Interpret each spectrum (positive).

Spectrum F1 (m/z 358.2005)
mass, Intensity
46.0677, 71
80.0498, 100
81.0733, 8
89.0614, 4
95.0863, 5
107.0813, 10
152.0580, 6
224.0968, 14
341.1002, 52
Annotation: Ion formula probably C21H28NO4+. Much of the strong signal is not assigned to this ion. RT = 5.8 min

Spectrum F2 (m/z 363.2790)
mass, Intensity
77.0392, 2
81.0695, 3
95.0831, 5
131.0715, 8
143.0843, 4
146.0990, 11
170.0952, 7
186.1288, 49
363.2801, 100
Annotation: Likely formula C25H34N2 ([M+H]+, ion C25H35N2+). This scan alone may not settle the call. Estimated probability 0.75. RT = 5.6 min.
Ranked candidates for C25H34N2 [M+H]+: Bis(2,6-diisopropylphenyl)carbodiimide, CC(C)c1cccc(C(C)C)c1N=C=Nc1c(C(C)C)cccc1C(C)C, p=39%; not listed, p=61%
Annotated peaks: m/z 363.2801 precursor; m/z 186.1288 C13H16N+; m/z 170.0952 C12H12N+; m/z 143.0843 C11H11+; m/z 81.0695 C6H9+

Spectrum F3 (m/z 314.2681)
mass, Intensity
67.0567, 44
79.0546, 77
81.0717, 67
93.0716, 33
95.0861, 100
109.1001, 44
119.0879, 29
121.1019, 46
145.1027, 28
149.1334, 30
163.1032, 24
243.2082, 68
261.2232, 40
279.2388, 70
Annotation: Ion formula probably C18H36NO3+. Much of the strong signal is not assigned to this ion. RT = 5.6 min

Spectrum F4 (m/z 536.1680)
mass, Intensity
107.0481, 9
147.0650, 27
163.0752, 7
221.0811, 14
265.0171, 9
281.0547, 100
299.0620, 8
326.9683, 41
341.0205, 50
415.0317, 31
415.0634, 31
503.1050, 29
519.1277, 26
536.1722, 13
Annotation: Likely siloxane background ion. Estimated probability 0.95. RT = 5.8 min

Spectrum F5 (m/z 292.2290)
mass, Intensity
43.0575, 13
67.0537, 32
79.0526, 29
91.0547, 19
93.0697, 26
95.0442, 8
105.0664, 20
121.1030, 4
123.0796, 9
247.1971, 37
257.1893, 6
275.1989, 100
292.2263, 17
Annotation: Ion formula probably C18H30NO2+. Estimated probability 0.63. RT = 5.7 min.
Annotated peaks: m/z 292.2263 precursor; m/z 275.1989 C18H27O2+ (loss of NH3); m/z 257.1893 C18H25O+ (loss of H2O + NH3); m/z 123.0796 C8H11O+; m/z 93.0697 C7H9+; m/z 91.0547 C7H7+; m/z 67.0537 C5H7+

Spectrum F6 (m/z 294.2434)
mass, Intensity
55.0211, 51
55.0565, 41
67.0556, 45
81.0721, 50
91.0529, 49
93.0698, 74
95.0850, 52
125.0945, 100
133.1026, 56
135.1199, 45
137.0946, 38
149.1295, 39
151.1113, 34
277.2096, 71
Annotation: Ion formula probably C18H32NO2+. This scan alone may not settle the call. RT = 5.6 min

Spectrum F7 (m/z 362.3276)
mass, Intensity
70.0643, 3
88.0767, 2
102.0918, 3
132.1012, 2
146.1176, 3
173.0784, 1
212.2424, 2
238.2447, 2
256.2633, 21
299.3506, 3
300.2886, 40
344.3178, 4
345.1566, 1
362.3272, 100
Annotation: [M+H]+ of C20H43NO4; a weak lead is CCCCCCCCCCCCN(CCOCCO)CCOCCO or something close to it. Class: Organonitrogen compounds. Estimated probability 0.54. RT = 5.7 min.
Ranked candidates for C20H43NO4 [M+H]+: CCCCCCCCCCCCN(CCOCCO)CCOCCO, p=54%; not listed, p=46%
Annotated peaks: m/z 362.3272 precursor; m/z 344.3178 C20H42NO3+ (loss of H2O); m/z 300.2886 C18H38NO2+ (loss of C2H6O2); m/z 256.2633 C16H34NO+; m/z 146.1176 C7H16NO2+; m/z 132.1012 C6H14NO2+; m/z 102.0918 C5H12NO+; m/z 88.0767 C4H10NO+; m/z 70.0643 C4H8N+

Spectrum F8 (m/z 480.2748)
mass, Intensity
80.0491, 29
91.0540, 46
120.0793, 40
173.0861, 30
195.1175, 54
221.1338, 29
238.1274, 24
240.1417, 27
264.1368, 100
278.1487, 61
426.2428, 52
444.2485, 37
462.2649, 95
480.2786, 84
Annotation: Ion formula probably C29H38NO5+. Estimated probability 0.83. RT = 5.8 min.
Ranked candidates for C29H37NO5 [M+H]+: Cytochalazin Z2, CC1CC=CC2C=C(CO)C(C)C3C(Cc4ccccc4)N=C(O)C23OC(=O)C=CC(O)CCC1, p=14%; Cytochalasin F, CC1CC=CC2C3OC3(C)C(C)C3C(Cc4ccccc4)NC(=O)C23OC(=O)C=CC(O)CCC1, p=9%; not listed, p=77%
Annotated peaks: m/z 480.2786 precursor; m/z 462.2649 C29H36NO4+ (loss of H2O); m/z 426.2428 C29H32NO2+ (loss of 3 H2O); m/z 264.1368 C18H18NO+; m/z 221.1338 C17H17+; m/z 195.1175 C15H15+; m/z 120.0793 C8H10N+; m/z 91.0540 C7H7+; m/z 80.0491 C5H6N+

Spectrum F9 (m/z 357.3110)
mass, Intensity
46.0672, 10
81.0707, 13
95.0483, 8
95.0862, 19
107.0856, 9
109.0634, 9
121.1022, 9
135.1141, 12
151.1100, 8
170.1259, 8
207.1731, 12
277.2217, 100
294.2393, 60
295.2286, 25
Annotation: Fragments with one fitting formula: 121.1022 C9H13+, 107.0856 C8H11+, 95.0862 C7H11+, 81.0707 C6H9+. Formula: undetermined. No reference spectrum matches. RT = 5.5 min

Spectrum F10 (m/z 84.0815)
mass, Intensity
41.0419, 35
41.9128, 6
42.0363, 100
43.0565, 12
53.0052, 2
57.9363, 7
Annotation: Ion formula probably C5H10N+. This ion alone may not settle the call. Much of the strong signal is not assigned to this ion. RT = 5.6 min

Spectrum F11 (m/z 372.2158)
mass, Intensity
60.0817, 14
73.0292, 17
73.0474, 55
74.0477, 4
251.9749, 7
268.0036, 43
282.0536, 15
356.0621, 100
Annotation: Composition C22H30NO4+; not identified further. This ion alone may not settle the call. Much of the strong signal is not assigned to this ion. RT = 5.8 min

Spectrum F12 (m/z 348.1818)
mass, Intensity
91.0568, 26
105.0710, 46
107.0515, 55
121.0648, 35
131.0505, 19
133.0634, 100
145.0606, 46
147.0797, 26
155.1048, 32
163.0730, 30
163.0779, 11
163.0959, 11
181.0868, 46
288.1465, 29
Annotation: Likely formula C19H22O5 ([M+NH4]+, ion C19H26NO5+). Estimated probability 0.72. RT = 5.7 min.
Ranked candidates for C19H22O5 [M+NH4]+: OCC(O)COc1ccc(Cc2ccc(OCC3CO3)cc2)cc1, p=9%; OCC(O)COc1ccccc1Cc1ccccc1OCC1CO1, p=6%; OCC(O)COc1ccccc1Cc1ccc(OCC2CO2)cc1, p=5%; not listed, p=80%
Annotated peaks: m/z 181.0868 C10H13O3+; m/z 163.0959 C7H15O4+; m/z 147.0797 C10H11O+; m/z 133.0634 C9H9O+; m/z 131.0505 C9H7O+; m/z 121.0648 C8H9O+; m/z 105.0710 C8H9+

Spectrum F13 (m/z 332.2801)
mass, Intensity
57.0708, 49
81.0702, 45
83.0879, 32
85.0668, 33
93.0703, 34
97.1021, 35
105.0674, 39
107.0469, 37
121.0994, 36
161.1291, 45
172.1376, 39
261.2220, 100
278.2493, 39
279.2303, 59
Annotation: Ion formula probably C18H38NO4+. Estimated probability 0.58. RT = 5.7 min.
Annotated peaks: m/z 279.2303 C18H31O2+ (loss of 2 H2O + NH3); m/z 278.2493 C18H32NO+ (loss of 3 H2O); m/z 261.2220 C18H29O+ (loss of H9NO3); m/z 97.1021 C7H13+; m/z 93.0703 C7H9+; m/z 81.0702 C6H9+; m/z 57.0708 C4H9+

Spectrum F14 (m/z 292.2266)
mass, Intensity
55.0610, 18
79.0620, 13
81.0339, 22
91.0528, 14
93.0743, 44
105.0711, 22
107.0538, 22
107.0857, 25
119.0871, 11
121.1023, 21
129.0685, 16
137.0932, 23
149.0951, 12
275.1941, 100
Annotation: Composition C18H30NO2+; not identified further. Much of the strong signal is not assigned to this ion. RT = 5.6 min

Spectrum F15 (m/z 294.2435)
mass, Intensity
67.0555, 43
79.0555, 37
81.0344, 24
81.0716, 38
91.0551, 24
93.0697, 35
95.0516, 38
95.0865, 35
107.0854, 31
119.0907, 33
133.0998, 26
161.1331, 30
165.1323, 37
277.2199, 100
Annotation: Composition C18H32NO2+; not identified further. RT = 5.7 min

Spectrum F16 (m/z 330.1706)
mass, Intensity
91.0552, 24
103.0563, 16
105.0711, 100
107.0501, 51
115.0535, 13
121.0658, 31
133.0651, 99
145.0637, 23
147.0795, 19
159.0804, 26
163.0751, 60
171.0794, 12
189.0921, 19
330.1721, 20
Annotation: [M+NH4]+ of C19H20O4; a weak lead is c1cc(OCC2CO2)ccc1Cc1ccc(OCC2CO2)cc1 or something close to it. Class: Benzene and substituted derivatives. Estimated probability 0.56. RT = 5.8 min.
Ranked candidates for C19H20O4 [M+NH4]+: c1cc(OCC2CO2)ccc1Cc1ccc(OCC2CO2)cc1, p=30%; c1ccc(OCC2CO2)c(Cc2ccccc2OCC2CO2)c1, p=12%; c1ccc(OCC2CO2)c(Cc2ccc(OCC3CO3)cc2)c1, p=7%; not listed, p=51%
Annotated peaks: m/z 330.1721 precursor; m/z 189.0921 C12H13O2+; m/z 171.0794 C12H11O+; m/z 163.0751 C10H11O2+; m/z 159.0804 C11H11O+; m/z 147.0795 C10H11O+; m/z 145.0637 C10H9O+; m/z 133.0651 C9H9O+; m/z 121.0658 C8H9O+; m/z 115.0535 C9H7+; m/z 107.0501 C7H7O+; m/z 105.0711 C8H9+; m/z 91.0552 C7H7+

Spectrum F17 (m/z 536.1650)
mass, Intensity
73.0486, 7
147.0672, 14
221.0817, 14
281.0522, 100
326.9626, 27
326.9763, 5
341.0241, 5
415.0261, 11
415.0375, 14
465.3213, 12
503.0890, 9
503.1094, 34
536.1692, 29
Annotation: Likely siloxane background ion. Estimated probability 0.95. RT = 5.6 min

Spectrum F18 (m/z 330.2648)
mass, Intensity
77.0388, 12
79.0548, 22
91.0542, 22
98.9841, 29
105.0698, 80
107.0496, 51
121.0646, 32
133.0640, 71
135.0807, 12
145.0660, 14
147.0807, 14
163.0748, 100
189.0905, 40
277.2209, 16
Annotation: Ion formula probably C18H36NO4+. Estimated probability 0.77. RT = 5.6 min.
Annotated peaks: m/z 163.0748 C10H11O2+; m/z 147.0807 C10H11O+; m/z 145.0660 C10H9O+; m/z 135.0807 C9H11O+; m/z 133.0640 C9H9O+; m/z 121.0646 C8H9O+; m/z 107.0496 C7H7O+; m/z 105.0698 C8H9+; m/z 91.0542 C7H7+; m/z 79.0548 C6H7+; m/z 77.0388 C6H5+

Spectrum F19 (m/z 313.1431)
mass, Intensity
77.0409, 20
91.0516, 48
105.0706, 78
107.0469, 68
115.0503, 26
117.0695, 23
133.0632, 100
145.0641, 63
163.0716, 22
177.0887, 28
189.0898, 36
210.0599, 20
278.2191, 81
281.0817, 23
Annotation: Likely formula C19H20O4 ([M+H]+, ion C19H21O4+). Much of the strong signal is not assigned to this ion. RT = 5.6 min

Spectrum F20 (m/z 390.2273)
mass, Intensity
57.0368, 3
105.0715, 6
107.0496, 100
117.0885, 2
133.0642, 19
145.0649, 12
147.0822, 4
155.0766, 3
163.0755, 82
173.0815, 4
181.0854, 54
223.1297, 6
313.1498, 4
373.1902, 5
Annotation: Likely formula C22H28O5 ([M+NH4]+, ion C22H32NO5+). Class: Benzene and substituted derivatives. Estimated probability 0.89. RT = 5.8 min.
Ranked candidates for C22H28O5 [M+NH4]+: CC(C)OCC(O)COc1ccc(Cc2ccc(OCC3CO3)cc2)cc1 (in silico), p=16%; not listed, p=84%
Annotated peaks: m/z 181.0854 C10H13O3+; m/z 163.0755 C10H11O2+; m/z 145.0649 C10H9O+; m/z 133.0642 C9H9O+; m/z 107.0496 C7H7O+

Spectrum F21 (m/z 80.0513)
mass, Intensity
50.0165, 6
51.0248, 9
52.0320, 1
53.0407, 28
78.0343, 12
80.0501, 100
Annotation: Composition C5H6N+; not identified further. RT = 5.6 min

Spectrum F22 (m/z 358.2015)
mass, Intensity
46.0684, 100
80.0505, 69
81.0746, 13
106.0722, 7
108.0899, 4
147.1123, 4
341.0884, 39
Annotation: Ion formula probably C21H28NO4+. Much of the strong signal is not assigned to this ion. RT = 5.6 min

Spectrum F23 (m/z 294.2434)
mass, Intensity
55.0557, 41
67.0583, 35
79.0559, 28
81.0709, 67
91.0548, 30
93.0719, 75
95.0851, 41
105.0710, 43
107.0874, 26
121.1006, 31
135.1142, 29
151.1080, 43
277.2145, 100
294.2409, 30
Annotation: Ion formula probably C18H32NO2+. Estimated probability 0.87. RT = 5.6 min.
Annotated peaks: m/z 294.2409 precursor; m/z 277.2145 C18H29O2+ (loss of NH3); m/z 121.1006 C9H13+; m/z 105.0710 C8H9+; m/z 95.0851 C7H11+; m/z 91.0548 C7H7+; m/z 81.0709 C6H9+; m/z 55.0557 C4H7+

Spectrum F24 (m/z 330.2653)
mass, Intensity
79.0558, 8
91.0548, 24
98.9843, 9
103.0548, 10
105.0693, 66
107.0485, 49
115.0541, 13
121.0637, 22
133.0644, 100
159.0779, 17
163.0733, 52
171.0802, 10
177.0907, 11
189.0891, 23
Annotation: Ion formula probably C18H36NO4+. Estimated probability 0.77. RT = 5.7 min.
Annotated peaks: m/z 177.0907 C11H13O2+; m/z 133.0644 C9H9O+; m/z 121.0637 C8H9O+; m/z 115.0541 C9H7+; m/z 107.0485 C7H7O+; m/z 105.0693 C8H9+; m/z 103.0548 C8H7+; m/z 91.0548 C7H7+

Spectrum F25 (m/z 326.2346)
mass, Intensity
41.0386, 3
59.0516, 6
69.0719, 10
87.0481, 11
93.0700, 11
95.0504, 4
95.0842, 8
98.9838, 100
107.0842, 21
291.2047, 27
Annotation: Ion formula probably C18H32NO4+. This scan alone may not settle the call. Much of the strong signal is not assigned to this ion. RT = 5.6 min

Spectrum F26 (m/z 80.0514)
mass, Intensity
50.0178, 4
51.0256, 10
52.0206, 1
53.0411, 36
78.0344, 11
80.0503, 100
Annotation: Composition C5H6N+; not identified further. RT = 5.8 min

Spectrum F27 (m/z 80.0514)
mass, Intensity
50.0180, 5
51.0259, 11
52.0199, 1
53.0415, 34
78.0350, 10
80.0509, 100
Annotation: Composition C5H6N+; not identified further. RT = 5.6 min

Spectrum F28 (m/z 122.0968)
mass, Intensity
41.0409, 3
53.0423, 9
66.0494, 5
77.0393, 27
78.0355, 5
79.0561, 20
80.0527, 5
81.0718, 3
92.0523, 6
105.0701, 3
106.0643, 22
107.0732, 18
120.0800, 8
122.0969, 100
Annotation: Composition C8H12N+; not identified further. Class: Pyridines and derivatives. This scan alone may not settle the call. Estimated probability 0.95. RT = 5.6 min.
Annotated peaks: m/z 122.0969 precursor; m/z 106.0643 C7H8N+ (loss of CH4); m/z 105.0701 C8H9+ (loss of NH3); m/z 77.0393 C6H5+ (loss of C2H7N)

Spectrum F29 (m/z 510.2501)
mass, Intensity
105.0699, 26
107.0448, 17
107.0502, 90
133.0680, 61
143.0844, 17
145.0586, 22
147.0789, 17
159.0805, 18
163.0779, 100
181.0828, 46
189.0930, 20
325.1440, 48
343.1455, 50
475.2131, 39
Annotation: Composition C29H36NO7+; not identified further. This scan alone may not settle the call. RT = 5.6 min

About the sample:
Source given for the study: unidentified soil organisms
Mass spectrometer: TripleTOF 5600
Study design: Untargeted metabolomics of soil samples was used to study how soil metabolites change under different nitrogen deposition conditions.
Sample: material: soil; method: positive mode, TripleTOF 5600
Data set: Nitrogen deposition soil samples
Keywords: untargeted soil metabolomics
MassIVE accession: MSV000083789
